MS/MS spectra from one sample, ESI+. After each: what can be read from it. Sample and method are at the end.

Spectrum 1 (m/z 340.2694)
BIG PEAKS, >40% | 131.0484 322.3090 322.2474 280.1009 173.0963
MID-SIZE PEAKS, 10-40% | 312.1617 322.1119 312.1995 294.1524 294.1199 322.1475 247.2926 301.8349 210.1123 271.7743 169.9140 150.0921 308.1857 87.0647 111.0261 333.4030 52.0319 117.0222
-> Composition C16H38NO6+; not identified further. A better scan would help confirm this. Retention time: 7.1 min.

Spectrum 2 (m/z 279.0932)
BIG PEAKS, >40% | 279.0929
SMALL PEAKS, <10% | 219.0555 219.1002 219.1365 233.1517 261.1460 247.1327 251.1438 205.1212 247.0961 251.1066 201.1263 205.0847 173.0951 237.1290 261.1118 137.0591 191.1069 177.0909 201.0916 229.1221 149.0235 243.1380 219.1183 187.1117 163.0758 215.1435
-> Best ion formula, uncertain: C18H16OP+. This spectrum alone may not be enough to confirm it. Retention time: 7.4 min.

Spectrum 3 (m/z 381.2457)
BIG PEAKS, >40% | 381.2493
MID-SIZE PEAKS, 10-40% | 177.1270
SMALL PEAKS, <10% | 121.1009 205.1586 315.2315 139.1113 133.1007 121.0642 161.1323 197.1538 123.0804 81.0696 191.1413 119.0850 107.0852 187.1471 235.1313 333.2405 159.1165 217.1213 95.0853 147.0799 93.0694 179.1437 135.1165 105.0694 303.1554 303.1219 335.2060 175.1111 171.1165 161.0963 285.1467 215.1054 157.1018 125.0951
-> Precursor loses CH4S to 333.2405. By mass alone: 171.1165 C13H15+, 161.1323 C12H17+, 159.1165 C12H15+, 139.1113 C9H15O+, 135.1165 C10H15+, 133.1007 C10H13+, 123.0804 C8H11O+, 121.1009 C9H13+, 121.0642 C8H9O+, 119.0850 C9H11+, 107.0852 C8H11+, 105.0694 C8H9+, 95.0853 C7H11+, 93.0694 C7H9+, 81.0696 C6H9+. Retention time: 7.1 min.

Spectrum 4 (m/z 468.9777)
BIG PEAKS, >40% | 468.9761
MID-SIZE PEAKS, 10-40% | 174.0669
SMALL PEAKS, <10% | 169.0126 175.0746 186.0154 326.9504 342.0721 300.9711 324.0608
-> Candidate ion formulas, none certain: C15H11NaO14P+, score 0.37. Retention time: 7.0 min.

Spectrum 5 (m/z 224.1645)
BIG PEAKS, >40% | 224.1640 [precursor]
MID-SIZE PEAKS, 10-40% | 206.1535 [C13H20NO+]
SMALL PEAKS, <10% | 164.1067 [C10H14NO+]
-> C13H22NO2+; most likely C13H21NO2 as [M+H]+. No structure assigned. Retention time: 7.1 min.

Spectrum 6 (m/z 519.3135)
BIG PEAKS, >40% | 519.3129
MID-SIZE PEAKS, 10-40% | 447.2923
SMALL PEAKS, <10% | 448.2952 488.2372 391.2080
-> Best ion formula, uncertain: C24H48NaO10+. Retention time: 7.2 min.

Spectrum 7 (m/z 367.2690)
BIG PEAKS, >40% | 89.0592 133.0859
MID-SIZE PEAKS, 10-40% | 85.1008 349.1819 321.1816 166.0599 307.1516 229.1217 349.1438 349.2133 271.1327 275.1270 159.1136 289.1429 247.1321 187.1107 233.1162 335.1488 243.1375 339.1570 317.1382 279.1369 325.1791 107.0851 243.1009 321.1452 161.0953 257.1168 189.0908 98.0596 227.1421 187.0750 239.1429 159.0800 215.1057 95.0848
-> Best ion formula, uncertain: C18H39O7+. Retention time: 7.2 min.

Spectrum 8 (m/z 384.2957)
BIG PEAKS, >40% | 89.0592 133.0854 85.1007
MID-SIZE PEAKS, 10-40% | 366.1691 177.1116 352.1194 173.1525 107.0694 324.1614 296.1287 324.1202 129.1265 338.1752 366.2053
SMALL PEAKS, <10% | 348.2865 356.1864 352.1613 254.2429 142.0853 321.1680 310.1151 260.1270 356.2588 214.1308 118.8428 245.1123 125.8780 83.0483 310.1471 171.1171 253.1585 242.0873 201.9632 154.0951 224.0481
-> By mass alone: 173.1525 C10H21O2+, 142.0853 C7H12NO2+, 133.0854 C6H13O3+, 129.1265 C8H17O+, 89.0592 C4H9O2+, 85.1007 C6H13+. Commonly read as 133.0854 (polyethylene glycol unit), 89.0592 (polyethylene glycol unit), though other structures fit. Retention time: 7.2 min.

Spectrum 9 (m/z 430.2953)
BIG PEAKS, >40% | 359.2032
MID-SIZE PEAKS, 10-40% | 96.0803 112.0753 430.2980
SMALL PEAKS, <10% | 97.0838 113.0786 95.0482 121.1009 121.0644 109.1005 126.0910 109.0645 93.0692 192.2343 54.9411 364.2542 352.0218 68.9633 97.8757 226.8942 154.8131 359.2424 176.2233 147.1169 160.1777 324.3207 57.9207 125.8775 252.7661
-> Composition C26H40NO4+; not identified further. A better scan would help confirm this. Some main peaks are unassigned, so the spectrum may be mixed. Retention time: 7.1 min.

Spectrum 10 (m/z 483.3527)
BIG PEAKS, >40% | 117.0906 [C6H13O2+] 59.0487 [C3H7O+]
MID-SIZE PEAKS, 10-40% | 439.2037 175.1317 [C9H19O3+] 121.0998 [C9H13+] 448.2581 199.1101 [C14H15O+] 454.6666 127.0379 [C6H7O3+] 203.1045 115.0742 [C6H11O2+] 239.9828 95.0477 150.1833 135.0792 [C9H11O+] 406.6953 61.9592
SMALL PEAKS, <10% | 66.0078
-> [M+H]+ of C24H50O9; probably PPG (8), CC(O)COC(C)COC(C)COC(C)COC(C)COC(C)COC(C)COC(C)CO or a near isomer. Retention time: 7.1 min.
Ranked candidates for C24H50O9 [M+H]+: PPG (8), CC(O)COC(C)COC(C)COC(C)COC(C)COC(C)COC(C)COC(C)CO: 46%; other: 54%

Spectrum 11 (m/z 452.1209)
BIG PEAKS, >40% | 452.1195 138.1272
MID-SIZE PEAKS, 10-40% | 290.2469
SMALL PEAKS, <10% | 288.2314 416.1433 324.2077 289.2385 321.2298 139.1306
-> Precursor loses HCl to 416.1433. By mass alone: 138.1272 C9H16N+. Retention time: 7.2 min.

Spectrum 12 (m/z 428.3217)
BIG PEAKS, >40% | 89.0593 [C4H9O2+] 133.0856 [C6H13O3+] 85.1008 [C6H13+] 428.3236 [precursor]
MID-SIZE PEAKS, 10-40% | 392.2325 410.1965 177.1115 [C8H17O4+] 173.1541 396.1855 340.1950 368.1890 327.1972 129.1273 [C8H17O+] 314.1761 356.1889 382.1699 333.1302 390.1919 353.2469
SMALL PEAKS, <10% | 336.1638 379.1251 313.1809 135.1161 [C10H15+] 396.1443 107.0702 [C4H11O3+] 213.1270 [C15H17O+] 400.2152 101.0588 [C5H9O2+] 217.1798 [C12H25O3+] 368.1485 381.6524 354.1764 195.0636 222.9607 231.1018 156.1023 [C8H14NO2+]
-> C20H46NO8+; most likely C20H42O8 as [M+NH4]+. No structure assigned. Class: Organooxygen compounds. Retention time: 7.3 min.
Ranked candidates for C20H42O8 [M+NH4]+: CCCCCCOCCOCCOCCOCCOCCOCCOCCO: 18%; CCC(C)CCOCCOCCOCCOCCOCCOCCOCCO: 7%; CC(C)(C)CCOCCOCCOCCOCCOCCOCCOCCO: 4%; other: 71%

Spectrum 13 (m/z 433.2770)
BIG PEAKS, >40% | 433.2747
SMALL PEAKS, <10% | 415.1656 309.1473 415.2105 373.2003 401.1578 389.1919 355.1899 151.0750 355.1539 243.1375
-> Best ion formula, uncertain: C20H42NaO8+. This ion alone may not settle the call. Retention time: 7.3 min.

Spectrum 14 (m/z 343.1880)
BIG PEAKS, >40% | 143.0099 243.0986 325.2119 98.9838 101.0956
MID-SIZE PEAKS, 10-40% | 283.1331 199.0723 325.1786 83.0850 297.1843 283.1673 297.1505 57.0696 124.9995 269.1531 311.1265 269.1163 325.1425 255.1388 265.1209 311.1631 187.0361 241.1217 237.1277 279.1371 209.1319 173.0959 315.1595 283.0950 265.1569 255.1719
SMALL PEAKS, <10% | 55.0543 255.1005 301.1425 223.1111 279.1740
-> Tentatively bis(2-butoxyethyl) 2-hydroxyethyl phosphate, CCCCOCCOP(=O)(OCCO)OCCOCCCC (C14H31O7P, [M+H]+). Retention time: 7.3 min.

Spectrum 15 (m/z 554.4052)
BIG PEAKS, >40% | 554.4024 [precursor] 536.3909
MID-SIZE PEAKS, 10-40% | 312.2158 [C17H30NO4+] 518.3811 [C31H52NO5+] 480.3670 [C28H50NO5+]
SMALL PEAKS, <10% | 156.1014 [C8H14NO2+] 462.3560 [C28H48NO4+] 444.3459 [C28H46NO3+] 500.3708 [C31H50NO4+] 284.2202 [C16H30NO3+] 238.1788 [C14H24NO2+] 536.3051 220.1686 [C14H22NO+] 294.2050 [C17H28NO3+] 121.1006 [C9H13+] 95.0851 [C7H11+] 149.0949 [C10H13O+] 518.3093 276.1944 [C17H26NO2+] 192.1740 [C13H22N+] 147.1168 [C11H15+] 97.0642 [C6H9O+] 141.0895 [C8H13O2+] 266.2112 [C16H28NO2+] 163.1113 [C11H15O+] 546.8617 81.0899 342.2753 284.1031 495.8492 195.1380 82.8658 167.0691 457.5070 149.9915 135.0794
-> Composition C31H56NO7+; not identified further. Retention time: 7.3 min.

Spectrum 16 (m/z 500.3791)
BIG PEAKS, >40% | 117.0904 [C6H13O2+] 59.0487 [C3H7O+]
MID-SIZE PEAKS, 10-40% | 175.1321 [C9H19O3+] 115.0746 [C6H11O2+]
SMALL PEAKS, <10% | 233.1746 [C12H25O4+] 482.3098 57.0335 [C3H5O+] 99.0800 [C6H11O+] 479.9966 200.0323 117.0543 158.1164 69.0292 331.1953 53.9885 135.1009 131.0694 408.0159 119.8606 71.9718 182.8377
-> Likely PPG (8), CC(O)COC(C)COC(C)COC(C)COC(C)COC(C)COC(C)COC(C)CO (C24H50O9, [M+NH4]+). Retention time: 7.2 min.
Ranked candidates for C24H50O9 [M+NH4]+: PPG (8), CC(O)COC(C)COC(C)COC(C)COC(C)COC(C)COC(C)COC(C)CO: 70%; CC(O)COC(C)COC(C)COC(C)COCC(C)OCC(C)OCC(C)OCC(C)O: 6%; other: 24%

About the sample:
Source given for the study: environmental samples
Acquired on: LTQ Orbitrap Elite
Sample: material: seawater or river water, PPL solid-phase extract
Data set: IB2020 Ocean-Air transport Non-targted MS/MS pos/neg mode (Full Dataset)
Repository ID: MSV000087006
